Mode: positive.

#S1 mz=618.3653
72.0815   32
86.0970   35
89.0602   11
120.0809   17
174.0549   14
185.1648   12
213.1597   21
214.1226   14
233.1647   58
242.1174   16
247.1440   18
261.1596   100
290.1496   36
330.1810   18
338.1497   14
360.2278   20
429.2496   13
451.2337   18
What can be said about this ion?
C35H48N5O5+; most likely C35H47N5O5 as [M+H]+. No structure assigned. Likely class: Carboxylic acids and derivatives. (p = 0.87). Retention 3026 s.
Peak assignments: 451.2337: C25H31N4O4+ | 429.2496: C23H33N4O4+ | 360.2278: C20H30N3O3+ | 338.1497: C19H20N3O3+ | 330.1810: C18H24N3O3+ | 290.1496: C15H20N3O3+ | 261.1596: C15H21N2O2+ | 247.1440: C14H19N2O2+ | 242.1174: C15H16NO2+ | 233.1647: C14H21N2O+ | 214.1226: C14H16NO+ | 213.1597: C11H21N2O2+ | 185.1648: C10H21N2O+ | 174.0549: C10H8NO2+ | 120.0809: C8H10N+ | 86.0970: C5H12N+ | 72.0815: C4H10N+

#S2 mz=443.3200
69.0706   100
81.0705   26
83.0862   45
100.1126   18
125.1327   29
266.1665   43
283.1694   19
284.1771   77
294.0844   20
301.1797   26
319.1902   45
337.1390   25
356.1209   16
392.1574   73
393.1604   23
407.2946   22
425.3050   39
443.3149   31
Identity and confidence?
Low-mass fragments fit 125.1327 C9H17+, 100.1126 C6H14N+, 83.0862 C6H11+, 81.0705 C6H9+, 69.0706 C5H9+. Retention 3027 s.

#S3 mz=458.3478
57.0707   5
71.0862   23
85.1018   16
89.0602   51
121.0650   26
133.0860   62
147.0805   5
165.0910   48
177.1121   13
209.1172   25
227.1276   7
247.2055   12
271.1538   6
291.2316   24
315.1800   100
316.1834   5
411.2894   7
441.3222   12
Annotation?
Tentatively CCCCCCCCCc1ccc(OCCOCCOCCOCCOCCO)cc1 or a related isomer (C25H44O6, [M+NH4]+). Likely class: Benzene and substituted derivatives. (p = 0.51). Retention 3032 s.
Structure candidates for C25H44O6 [M+NH4]+, most likely first: CCCCCCC(C)(C)c1ccc(OCCOCCOCCOCCOCCO)cc1 28% | CCCCCCCCCc1ccc(OCCOCCOCCOCCOCCO)cc1 14% | something else 58%
Peak assignments: 441.3222: C25H45O6+ (loss of NH3) | 315.1800: C16H27O6+ | 271.1538: C14H23O5+ | 247.2055: C17H27O+ | 227.1276: C12H19O4+ | 209.1172: C12H17O3+ | 165.0910: C10H13O2+ | 147.0805: C10H11O+ | 121.0650: C8H9O+ | 85.1018: C6H13+ | 71.0862: C5H11+ | 57.0707: C4H9+

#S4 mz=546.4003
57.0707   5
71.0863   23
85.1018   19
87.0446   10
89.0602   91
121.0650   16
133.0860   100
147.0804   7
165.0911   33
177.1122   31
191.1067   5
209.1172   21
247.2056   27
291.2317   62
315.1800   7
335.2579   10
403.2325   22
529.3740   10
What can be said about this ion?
Tentatively CCCCCCCCCc1ccc(OCCOCCOCCOCCOCCOCCOCCO)cc1 or a related isomer (C29H52O8, [M+NH4]+). (p = 0.52). Retention 3034 s.
Structure candidates for C29H52O8 [M+NH4]+, most likely first: CCCCCCCCCc1ccc(OCCOCCOCCOCCOCCOCCOCCO)cc1 22% | CCCCCCC(C)(C)c1ccc(OCCOCCOCCOCCOCCOCCOCCO)cc1 18% | something else 60%
Peak assignments: 529.3740: C29H53O8+ (loss of NH3) | 403.2325: C20H35O8+ | 315.1800: C16H27O6+ | 291.2317: C19H31O2+ | 247.2056: C17H27O+ | 209.1172: C12H17O3+ | 191.1067: C12H15O2+ | 165.0911: C10H13O2+ | 147.0804: C10H11O+ | 121.0650: C8H9O+ | 87.0446: C4H7O2+ | 85.1018: C6H13+ | 71.0863: C5H11+ | 57.0707: C4H9+

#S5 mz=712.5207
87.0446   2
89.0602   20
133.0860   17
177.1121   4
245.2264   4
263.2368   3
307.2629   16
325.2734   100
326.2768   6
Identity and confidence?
C36H74NO12+; most likely C36H70O12 as [M+NH4]+. No structure assigned. (p = 0.78). Retention 3035 s.
Peak assignments: 325.2734: C20H37O3+ | 307.2629: C20H35O2+ | 245.2264: C18H29+ | 177.1121: C8H17O4+ | 133.0860: C6H13O3+ | 89.0602: C4H9O2+

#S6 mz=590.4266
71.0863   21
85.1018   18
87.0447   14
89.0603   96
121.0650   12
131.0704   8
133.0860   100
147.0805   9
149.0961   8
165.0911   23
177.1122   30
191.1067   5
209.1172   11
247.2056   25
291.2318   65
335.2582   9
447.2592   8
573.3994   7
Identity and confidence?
Tentatively CCCCCCCCCc1ccc(OCCOCCOCCOCCOCCOCCOCCOCCO)cc1 or a related isomer (C31H56O9, [M+NH4]+). Likely class: Phenol ethers. (p = 0.52). Retention 3038 s.
Structure candidates for C31H56O9 [M+NH4]+, most likely first: CCCCCCCCCc1ccc(OCCOCCOCCOCCOCCOCCOCCOCCO)cc1 30% | CCCCCCC(C)(C)c1ccc(OCCOCCOCCOCCOCCOCCOCCOCCO)cc1 20% | something else 50%
Peak assignments: 573.3994: C31H57O9+ (loss of NH3) | 447.2592: C22H39O9+ | 291.2318: C19H31O2+ | 247.2056: C17H27O+ | 209.1172: C12H17O3+ | 191.1067: C12H15O2+ | 165.0911: C10H13O2+ | 149.0961: C10H13O+ | 147.0805: C10H11O+ | 131.0704: C6H11O3+ | 121.0650: C8H9O+ | 87.0447: C4H7O2+ | 85.1018: C6H13+ | 71.0863: C5H11+

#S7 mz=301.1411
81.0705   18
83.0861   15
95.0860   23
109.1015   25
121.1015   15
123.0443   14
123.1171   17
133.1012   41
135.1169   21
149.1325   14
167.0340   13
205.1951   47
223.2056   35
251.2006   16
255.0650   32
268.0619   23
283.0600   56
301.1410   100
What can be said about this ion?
Tentative composition C16H22NaO4+. This spectrum alone may not be enough to confirm it. (p = 0.65). Retention 3038 s.
Peak assignments: 301.1410: C16H22NaO4+ precursor | 167.0340: C8H7O4+ | 149.1325: C11H17+ | 135.1169: C10H15+ | 133.1012: C10H13+ | 123.1171: C9H15+ | 123.0443: C7H7O2+ | 121.1015: C9H13+ | 109.1015: C8H13+ | 95.0860: C7H11+ | 83.0861: C6H11+ | 81.0705: C6H9+

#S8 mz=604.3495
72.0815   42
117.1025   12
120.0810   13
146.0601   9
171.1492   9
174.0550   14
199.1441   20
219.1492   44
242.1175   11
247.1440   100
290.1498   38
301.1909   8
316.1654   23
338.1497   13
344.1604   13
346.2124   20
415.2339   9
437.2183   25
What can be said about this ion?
Tentatively Nidulanin A, C=CC(C)(C)Nc1ccccc1C(=O)CC1NC(=O)C(C(C)C)NC(=O)C(C(C)C)NC(=O)C(Cc2ccccc2)NC1=O or a related isomer (C34H45N5O5, [M+H]+). Likely class: Carboxylic acids and derivatives. (p = 0.51). Retention 3039 s.
Structure candidates for C34H45N5O5 [M+H]+, most likely first: Nidulanin A, C=CC(C)(C)Nc1ccccc1C(=O)CC1NC(=O)C(C(C)C)NC(=O)C(C(C)C)NC(=O)C(Cc2ccccc2)NC1=O 39% | C=CC(C)(C)Nc1ccccc1C(=O)CC1NC(=O)C(Cc2ccccc2)NC(=O)C(C(C)C)NC(=O)C(C(C)C)NC1=O 16% | something else 45%
Peak assignments: 437.2183: C24H29N4O4+ | 415.2339: C22H31N4O4+ | 346.2124: C19H28N3O3+ | 344.1604: C18H22N3O4+ | 338.1497: C19H20N3O3+ | 316.1654: C17H22N3O3+ | 290.1498: C15H20N3O3+ | 247.1440: C14H19N2O2+ | 242.1175: C15H16NO2+ | 219.1492: C13H19N2O+ | 199.1441: C10H19N2O2+ | 174.0550: C10H8NO2+ | 171.1492: C9H19N2O+ | 146.0601: C9H8NO+ | 120.0810: C8H10N+ | 117.1025: C5H13N2O+ | 72.0815: C4H10N+

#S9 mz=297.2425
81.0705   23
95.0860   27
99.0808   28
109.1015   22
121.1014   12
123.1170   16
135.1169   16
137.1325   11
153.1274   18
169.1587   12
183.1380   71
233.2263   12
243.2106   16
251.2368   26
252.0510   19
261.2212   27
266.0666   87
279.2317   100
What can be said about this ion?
C18H33O3+; most likely C18H32O3 as [M+H]+. No structure assigned. (p = 0.80). Retention 3040 s.
Peak assignments: 279.2317: C18H31O2+ (loss of H2O) | 261.2212: C18H29O+ (loss of 2 H2O) | 251.2368: C17H31O+ (loss of CH2O2) | 243.2106: C18H27+ (loss of 3 H2O) | 233.2263: C17H29+ (loss of CH2O2 + H2O) | 183.1380: C11H19O2+ | 169.1587: C11H21O+ | 153.1274: C10H17O+ | 137.1325: C10H17+ | 135.1169: C10H15+ | 123.1170: C9H15+ | 121.1014: C9H13+ | 109.1015: C8H13+ | 99.0808: C6H11O+ | 95.0860: C7H11+ | 81.0705: C6H9+

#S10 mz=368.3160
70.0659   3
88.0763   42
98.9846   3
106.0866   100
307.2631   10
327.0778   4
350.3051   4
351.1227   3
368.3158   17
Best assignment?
Likely the lipid FA 18:2 amide of diethanolamine (C22H41NO3, [M+H]+). (p = 0.70). Retention 3046 s.
Peak assignments: 368.3158: C22H42NO3+ precursor | 350.3051: C22H40NO2+ (loss of H2O) | 307.2631: C20H35O2+ (loss of C2H7NO) | 106.0866: C4H12NO2+ | 88.0763: C4H10NO+

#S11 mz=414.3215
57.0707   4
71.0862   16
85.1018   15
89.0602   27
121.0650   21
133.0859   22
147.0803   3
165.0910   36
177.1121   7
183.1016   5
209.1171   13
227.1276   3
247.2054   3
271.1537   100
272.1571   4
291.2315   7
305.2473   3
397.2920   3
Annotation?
Ion formula C23H44NO5+; adduct and structure open. (p = 1.00). Retention 3051 s.
Peak assignments: 209.1171: C12H17O3+ | 183.1016: C10H15O3+ | 165.0910: C10H13O2+ | 121.0650: C8H9O+ | 85.1018: C6H13+ | 71.0862: C5H11+

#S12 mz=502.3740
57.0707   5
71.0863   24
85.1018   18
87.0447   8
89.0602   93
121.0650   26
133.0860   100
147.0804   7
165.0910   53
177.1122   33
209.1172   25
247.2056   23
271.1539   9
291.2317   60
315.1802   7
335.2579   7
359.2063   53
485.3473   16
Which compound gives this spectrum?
Tentatively CCCCCCCCCc1ccc(OCCOCCOCCOCCOCCOCCO)cc1 or a related isomer (C27H48O7, [M+NH4]+). (p = 0.51). Retention 3052 s.
Structure candidates for C27H48O7 [M+NH4]+, most likely first: CCCCCCC(C)(C)c1ccc(OCCOCCOCCOCCOCCOCCO)cc1 21% | CCCCCCCCCc1ccc(OCCOCCOCCOCCOCCOCCO)cc1 14% | something else 65%
Peak assignments: 485.3473: C27H49O7+ (loss of NH3) | 359.2063: C18H31O7+ | 315.1802: C16H27O6+ | 271.1539: C14H23O5+ | 247.2056: C17H27O+ | 209.1172: C12H17O3+ | 165.0910: C10H13O2+ | 147.0804: C10H11O+ | 121.0650: C8H9O+ | 87.0447: C4H7O2+ | 85.1018: C6H13+ | 71.0863: C5H11+ | 57.0707: C4H9+

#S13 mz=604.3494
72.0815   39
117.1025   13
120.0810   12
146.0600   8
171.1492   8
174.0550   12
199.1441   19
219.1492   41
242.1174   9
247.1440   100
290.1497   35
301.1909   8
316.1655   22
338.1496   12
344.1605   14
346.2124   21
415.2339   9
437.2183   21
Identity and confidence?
Tentatively Nidulanin A, C=CC(C)(C)Nc1ccccc1C(=O)CC1NC(=O)C(C(C)C)NC(=O)C(C(C)C)NC(=O)C(Cc2ccccc2)NC1=O or a related isomer (C34H45N5O5, [M+H]+). Likely class: Carboxylic acids and derivatives. (p = 0.51). Retention 3055 s.
Structure candidates for C34H45N5O5 [M+H]+, most likely first: Nidulanin A, C=CC(C)(C)Nc1ccccc1C(=O)CC1NC(=O)C(C(C)C)NC(=O)C(C(C)C)NC(=O)C(Cc2ccccc2)NC1=O 39% | C=CC(C)(C)Nc1ccccc1C(=O)CC1NC(=O)C(Cc2ccccc2)NC(=O)C(C(C)C)NC(=O)C(C(C)C)NC1=O 16% | something else 45%
Peak assignments: 437.2183: C24H29N4O4+ | 415.2339: C22H31N4O4+ | 346.2124: C19H28N3O3+ | 344.1605: C18H22N3O4+ | 338.1496: C19H20N3O3+ | 316.1655: C17H22N3O3+ | 301.1909: C18H25N2O2+ | 290.1497: C15H20N3O3+ | 247.1440: C14H19N2O2+ | 242.1174: C15H16NO2+ | 219.1492: C13H19N2O+ | 199.1441: C10H19N2O2+ | 174.0550: C10H8NO2+ | 171.1492: C9H19N2O+ | 146.0600: C9H8NO+ | 120.0810: C8H10N+ | 117.1025: C5H13N2O+ | 72.0815: C4H10N+

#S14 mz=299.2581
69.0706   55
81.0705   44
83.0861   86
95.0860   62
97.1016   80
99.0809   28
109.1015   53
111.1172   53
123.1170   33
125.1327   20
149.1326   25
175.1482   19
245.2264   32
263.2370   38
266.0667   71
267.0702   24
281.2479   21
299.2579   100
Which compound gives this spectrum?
C18H35O3+; most likely C18H34O3 as [M+H]+. No structure assigned. (p = 0.77). Retention 3057 s.
Structure candidates for C18H34O3 [M+H]+, most likely first: FA 18:1+1O, CCCCCCCCC1OC1CCCCCCCC(=O)O 15% | 10-Oxooctadecanoic acid, CCCCCCCCC(=O)CCCCCCCCC(=O)O 5% | 12-Oxooctadecanoic acid, CCCCCCC(=O)CCCCCCCCCCC(=O)O 4% | something else 76%
Peak assignments: 299.2579: C18H35O3+ precursor | 281.2479: C18H33O2+ (loss of H2O) | 263.2370: C18H31O+ (loss of 2 H2O) | 245.2264: C18H29+ (loss of 3 H2O) | 149.1326: C11H17+ | 125.1327: C9H17+ | 123.1170: C9H15+ | 111.1172: C8H15+ | 109.1015: C8H13+ | 99.0809: C6H11O+ | 97.1016: C7H13+ | 95.0860: C7H11+ | 83.0861: C6H11+ | 81.0705: C6H9+ | 69.0706: C5H9+

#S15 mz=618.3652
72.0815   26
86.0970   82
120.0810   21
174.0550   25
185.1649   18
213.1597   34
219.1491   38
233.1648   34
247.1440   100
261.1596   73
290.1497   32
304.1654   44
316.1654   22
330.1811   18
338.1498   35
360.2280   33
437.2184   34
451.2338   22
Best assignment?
C35H48N5O5+; most likely C35H47N5O5 as [M+H]+. No structure assigned. Likely class: Carboxylic acids and derivatives. (p = 0.88). Retention 3058 s.
Peak assignments: 451.2338: C25H31N4O4+ | 437.2184: C24H29N4O4+ | 360.2280: C20H30N3O3+ | 338.1498: C19H20N3O3+ | 330.1811: C18H24N3O3+ | 316.1654: C17H22N3O3+ | 304.1654: C16H22N3O3+ | 290.1497: C15H20N3O3+ | 261.1596: C15H21N2O2+ | 247.1440: C14H19N2O2+ | 233.1648: C14H21N2O+ | 219.1491: C13H19N2O+ | 213.1597: C11H21N2O2+ | 185.1649: C10H21N2O+ | 174.0550: C10H8NO2+ | 120.0810: C8H10N+ | 86.0970: C5H12N+ | 72.0815: C4H10N+

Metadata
Organism or sample type: Aspergillus nidulans
Acquired on: Q Exactive
Preparation in this study: Organic solvent extracts of fungal cultures analysed by LC-MS/MS on a Q Exactive.
Study design: Aspergillus nidulans wild type is compared with a strain in which the histone deacetylase RpdA is knocked down, to see how HDAC loss changes the secondary metabolome. Three biological replicates of each strain were extracted with organic solvent.
Run details: extract: organic solvent extract; strain: FGSC A4; genotype: wild type
Project: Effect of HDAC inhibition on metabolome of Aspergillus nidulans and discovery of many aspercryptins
